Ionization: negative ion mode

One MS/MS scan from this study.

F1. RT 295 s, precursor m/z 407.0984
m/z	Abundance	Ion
193.010	74
245.046	116	C13H9O5-
257.045	59	C14H9O5-
285.041	37
287.056	999	C15H11O6-
288.060	187
299.054	34
317.067	247	C16H13O7- (loss of C3H6O3)
318.069	48
407.099	337	C19H19O10- precursor
Which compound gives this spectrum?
[M-H]- of C19H20O10; a weak lead is O=C(c1ccc(O)cc1)c1c(O)cc(O)c(C2OC(CO)C(O)C(O)C2O)c1O or something close to it. Confidence 0.56.
Chance of each structure for C19H20O10 [M-H]-: O=C(c1ccc(O)cc1)c1c(O)cc(O)c(C2OC(CO)C(O)C(O)C2O)c1O, p=0.37; OCC1OC(c2c(O)c(O)c(O)c3c2Cc2cccc(O)c2O3)C(O)C(O)C1O, p=0.04; not listed, p=0.59
